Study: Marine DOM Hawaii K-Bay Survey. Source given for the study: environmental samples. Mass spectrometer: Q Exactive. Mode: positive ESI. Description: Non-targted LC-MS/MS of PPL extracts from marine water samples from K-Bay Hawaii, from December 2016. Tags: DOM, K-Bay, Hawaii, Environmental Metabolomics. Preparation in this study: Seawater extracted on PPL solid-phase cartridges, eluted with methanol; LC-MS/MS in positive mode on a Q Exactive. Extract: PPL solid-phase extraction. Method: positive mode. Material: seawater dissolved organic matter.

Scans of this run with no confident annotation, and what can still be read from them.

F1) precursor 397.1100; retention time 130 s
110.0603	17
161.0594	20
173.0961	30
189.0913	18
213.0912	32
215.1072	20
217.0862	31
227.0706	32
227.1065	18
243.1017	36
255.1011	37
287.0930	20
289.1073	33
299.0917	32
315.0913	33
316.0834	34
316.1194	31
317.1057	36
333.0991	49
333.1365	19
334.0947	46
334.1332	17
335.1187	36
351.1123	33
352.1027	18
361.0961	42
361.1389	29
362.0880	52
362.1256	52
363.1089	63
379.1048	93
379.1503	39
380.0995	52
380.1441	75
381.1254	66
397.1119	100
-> Fragments with one fitting formula: 110.0603 C6H8NO+.

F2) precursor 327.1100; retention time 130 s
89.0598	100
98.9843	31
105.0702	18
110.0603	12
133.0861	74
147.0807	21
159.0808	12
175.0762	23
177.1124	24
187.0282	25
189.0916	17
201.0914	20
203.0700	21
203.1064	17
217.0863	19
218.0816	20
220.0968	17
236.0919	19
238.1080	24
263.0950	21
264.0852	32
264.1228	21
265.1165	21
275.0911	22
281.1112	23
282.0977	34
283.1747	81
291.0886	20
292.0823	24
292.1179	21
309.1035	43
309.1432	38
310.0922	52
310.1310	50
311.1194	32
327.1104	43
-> Best ion formula, uncertain: C15H19O8+.

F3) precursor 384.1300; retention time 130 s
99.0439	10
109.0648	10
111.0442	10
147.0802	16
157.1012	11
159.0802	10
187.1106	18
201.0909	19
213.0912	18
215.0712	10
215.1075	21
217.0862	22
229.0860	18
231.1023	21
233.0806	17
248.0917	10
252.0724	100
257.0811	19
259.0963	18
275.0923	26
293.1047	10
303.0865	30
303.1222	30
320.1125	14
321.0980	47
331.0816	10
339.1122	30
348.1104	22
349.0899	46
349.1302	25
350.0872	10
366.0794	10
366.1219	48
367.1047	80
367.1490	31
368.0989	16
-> Mass differences fit NH3 to 367.1047, 2 H2O to 348.1104. Fragments with one fitting formula: 157.1012 C12H13+.

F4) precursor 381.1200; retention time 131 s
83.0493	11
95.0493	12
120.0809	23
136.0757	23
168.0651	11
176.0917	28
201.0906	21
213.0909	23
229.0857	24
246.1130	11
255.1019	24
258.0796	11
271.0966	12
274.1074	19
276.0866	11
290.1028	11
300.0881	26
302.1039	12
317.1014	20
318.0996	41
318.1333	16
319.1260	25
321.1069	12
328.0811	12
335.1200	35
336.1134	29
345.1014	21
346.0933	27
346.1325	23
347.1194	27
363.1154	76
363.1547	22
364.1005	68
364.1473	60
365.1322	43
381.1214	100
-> Fragments with one fitting formula: 120.0809 C8H10N+, 95.0493 C6H7O+. Commonly read as 120.0809 (phenylalanine immonium), though other structures fit.

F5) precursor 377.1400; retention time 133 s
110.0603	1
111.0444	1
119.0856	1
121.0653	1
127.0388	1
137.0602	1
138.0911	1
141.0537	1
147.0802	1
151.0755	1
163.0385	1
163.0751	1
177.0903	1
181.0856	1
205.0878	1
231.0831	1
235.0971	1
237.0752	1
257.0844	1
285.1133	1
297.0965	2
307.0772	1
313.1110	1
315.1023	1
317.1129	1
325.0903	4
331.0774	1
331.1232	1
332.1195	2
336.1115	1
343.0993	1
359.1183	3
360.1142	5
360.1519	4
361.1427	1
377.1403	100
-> Mass differences fit NH3 to 360.1142, CH3NO to 332.1195, C6H10O4 to 231.0831. Fragments with one fitting formula: 121.0653 C8H9O+, 119.0856 C9H11+, 111.0444 C6H7O2+, 110.0603 C6H8NO+.

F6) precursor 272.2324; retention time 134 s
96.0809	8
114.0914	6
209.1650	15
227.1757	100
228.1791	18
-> Mass differences fit C2H7N to 227.1757. Fragments with one fitting formula: 96.0809 C6H10N+. Tentative formulas, best first: C14H30N3O2+, score 0.17.

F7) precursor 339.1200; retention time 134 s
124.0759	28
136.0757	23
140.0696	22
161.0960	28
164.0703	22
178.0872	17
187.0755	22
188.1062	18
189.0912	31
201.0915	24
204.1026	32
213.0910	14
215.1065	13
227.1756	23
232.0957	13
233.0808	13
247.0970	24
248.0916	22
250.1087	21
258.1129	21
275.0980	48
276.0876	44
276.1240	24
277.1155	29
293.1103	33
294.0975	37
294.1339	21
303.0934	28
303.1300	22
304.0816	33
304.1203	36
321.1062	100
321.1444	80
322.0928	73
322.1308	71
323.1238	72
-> Mass differences fit NH3 to 322.0928, CH3NO to 294.0975. Fragments with one fitting formula: 124.0759 C7H10NO+.

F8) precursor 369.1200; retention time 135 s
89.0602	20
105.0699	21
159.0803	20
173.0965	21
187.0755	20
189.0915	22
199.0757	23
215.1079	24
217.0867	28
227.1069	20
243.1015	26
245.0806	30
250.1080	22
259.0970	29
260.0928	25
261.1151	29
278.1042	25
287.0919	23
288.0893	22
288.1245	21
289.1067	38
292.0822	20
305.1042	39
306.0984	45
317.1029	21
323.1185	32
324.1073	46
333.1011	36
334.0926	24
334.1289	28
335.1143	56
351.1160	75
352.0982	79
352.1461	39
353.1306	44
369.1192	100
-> Mass differences fit CH2O2 + H2O to 305.1042. Fragments with one fitting formula: 105.0699 C8H9+, 89.0602 C4H9O2+. Commonly read as 89.0602 (polyethylene glycol unit), though other structures fit.

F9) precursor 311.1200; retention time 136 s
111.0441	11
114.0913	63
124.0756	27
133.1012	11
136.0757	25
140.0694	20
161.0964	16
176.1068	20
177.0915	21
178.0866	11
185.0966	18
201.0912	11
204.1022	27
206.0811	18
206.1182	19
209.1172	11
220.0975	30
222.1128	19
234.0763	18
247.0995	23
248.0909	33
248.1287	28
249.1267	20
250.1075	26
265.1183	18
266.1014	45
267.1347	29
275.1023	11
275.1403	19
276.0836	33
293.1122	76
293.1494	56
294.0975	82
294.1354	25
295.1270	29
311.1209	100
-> Mass differences fit H2O + NH3 to 276.0836. Fragments with one fitting formula: 133.1012 C10H13+.

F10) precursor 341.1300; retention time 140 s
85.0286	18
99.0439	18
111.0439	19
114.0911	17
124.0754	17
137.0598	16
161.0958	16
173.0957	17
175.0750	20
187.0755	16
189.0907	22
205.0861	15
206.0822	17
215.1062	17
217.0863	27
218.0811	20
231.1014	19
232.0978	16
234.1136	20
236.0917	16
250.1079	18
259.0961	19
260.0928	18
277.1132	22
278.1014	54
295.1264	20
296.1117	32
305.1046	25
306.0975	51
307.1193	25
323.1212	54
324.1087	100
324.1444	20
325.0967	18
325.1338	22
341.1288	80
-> Likely metal adduct ion. (p = 0.65)

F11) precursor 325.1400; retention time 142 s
110.0601	7	C6H8NO+
114.0912	5	C6H12NO+
124.0756	13	C7H10NO+
147.0806	8	C10H11O+ loss of C5H10N2O5
159.0803	9	C11H11O+ loss of C4H10N2O5
161.0959	8	C11H13O+ loss of C4H8N2O5
162.0916	8	C10H12NO+ loss of C5H9NO5
173.0962	12	C12H13O+ loss of C3H8N2O5
190.0858	8	C11H12NO2+ loss of C4H9NO4
191.0704	8	C11H11O3+ loss of C4H10N2O3
191.1069	9	C12H15O2+ loss of C3H6N2O4
201.0906	8	C13H13O2+ loss of C2H8N2O4
205.0862	9	C12H13O3+ loss of C3H8N2O3
216.1038	7
218.0818	8	C12H12NO3+ loss of C3H9NO3
218.1184	8	C13H16NO2+ loss of C2H5NO4
219.1020	11	C13H15O3+ loss of C2H6N2O3
220.0967	10	C12H14NO3+ loss of C3H7NO3
234.1126	12	C13H16NO3+ loss of C2H5NO3
244.0966	8	C14H14NO3+ loss of CH7NO3
261.1119	6
262.1082	19	C14H16NO4+ loss of CH5NO2
264.1226	7	C14H18NO4+ loss of CH3NO2
265.1172	9	C13H17N2O4+ loss of C2H4O2
266.1019	5	C13H16NO5+ loss of C2H5NO
279.1328	13	C14H19N2O4+ loss of CH2O2
280.1183	23	C14H18NO5+ loss of CH3NO
289.1153	10
290.1030	18	C15H16NO5+ loss of H2O + NH3
293.1130	8	C14H17N2O5+ loss of CH4O
307.0891	9
307.1275	51	C15H19N2O5+ loss of H2O
308.0773	9
308.1142	50	C15H18NO6+ loss of NH3
309.1056	12
325.1386	100	C15H21N2O6+ precursor
-> Likely formula C15H20N2O6 ([M+H]+, ion C15H21N2O6+). (p = 0.79)

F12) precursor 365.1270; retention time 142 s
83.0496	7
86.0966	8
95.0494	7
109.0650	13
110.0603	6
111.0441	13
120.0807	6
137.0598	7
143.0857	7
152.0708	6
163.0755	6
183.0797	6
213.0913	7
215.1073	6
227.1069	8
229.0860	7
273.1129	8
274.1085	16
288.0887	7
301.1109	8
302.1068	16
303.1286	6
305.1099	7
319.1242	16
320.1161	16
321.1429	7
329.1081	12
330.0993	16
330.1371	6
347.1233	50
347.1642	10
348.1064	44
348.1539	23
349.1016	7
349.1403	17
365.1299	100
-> Mass differences fit CH2O2 + H2O to 301.1109. Fragments with one fitting formula: 143.0857 C11H11+, 120.0807 C8H10N+, 110.0603 C6H8NO+, 109.0650 C7H9O+, 95.0494 C6H7O+, 86.0966 C5H12N+, 83.0496 C5H7O+. Commonly read as 86.0966 (leucine or isoleucine immonium), though other structures fit.

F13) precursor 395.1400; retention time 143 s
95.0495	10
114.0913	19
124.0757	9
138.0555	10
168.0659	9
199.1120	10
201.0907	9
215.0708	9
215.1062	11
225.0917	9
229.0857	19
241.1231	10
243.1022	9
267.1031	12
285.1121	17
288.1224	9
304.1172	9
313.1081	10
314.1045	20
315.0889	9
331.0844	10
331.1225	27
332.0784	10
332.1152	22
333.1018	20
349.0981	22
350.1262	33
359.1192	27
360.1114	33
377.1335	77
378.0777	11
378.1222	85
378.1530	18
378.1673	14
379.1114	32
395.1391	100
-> Probably not a sample metabolite as such: calcium adduct ion, CaC13H29N3O6S+. This scan alone may not settle the call. (p = 0.63)

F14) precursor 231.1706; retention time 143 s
86.0966	100	C5H12N+ loss of C6H11NO3
87.0999	7
132.1021	6	C6H14NO2+ loss of C5H9NO
137.0599	6
151.0755	14
153.0547	8
165.0505	7
167.0704	5
169.0861	22
179.0705	11
185.1647	5	C10H21N2O+ loss of CH2O2
191.0298	5
197.0808	20
203.0229	5
208.9550	4
209.0400	8
215.0918	14
231.1701	9	C11H23N2O3+ precursor
-> Likely formula C11H22N2O3 ([M+H]+, ion C11H23N2O3+). Class: Carboxylic acids and derivatives. (p = 0.84)

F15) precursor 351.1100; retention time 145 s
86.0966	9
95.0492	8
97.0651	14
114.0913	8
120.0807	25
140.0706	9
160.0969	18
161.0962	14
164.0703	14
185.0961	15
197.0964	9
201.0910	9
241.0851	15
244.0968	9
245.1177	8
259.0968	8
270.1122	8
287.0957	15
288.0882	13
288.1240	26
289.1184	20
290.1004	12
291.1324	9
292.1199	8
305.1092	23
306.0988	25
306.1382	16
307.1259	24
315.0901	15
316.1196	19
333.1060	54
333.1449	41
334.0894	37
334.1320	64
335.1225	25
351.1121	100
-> Best ion formula, uncertain: C15H16FN4O5+.

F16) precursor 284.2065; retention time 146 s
89.0598	70	C4H9O2+ loss of C8H21NO4
90.0631	5
133.0859	63	C6H13O3+ loss of C6H17NO3
134.0892	6
151.0966	5	C6H15O4+ loss of C6H15NO2
177.1122	10
195.1228	5	C8H19O5+ loss of C4H11NO
239.1490	100	C10H23O6+ loss of C2H7N
240.1524	17
-> [M+NH4]+ of C12H26O6; best candidate, uncertain: 3,6,9,12,15-Pentaoxaheptadecan-1-ol, CCOCCOCCOCCOCCOCCO. Class: Organooxygen compounds. (p = 0.55).
Ranked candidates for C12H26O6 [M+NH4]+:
  3,6,9,12,15-Pentaoxaheptadecan-1-ol, CCOCCOCCOCCOCCOCCO (0.55)
  not listed (0.45)
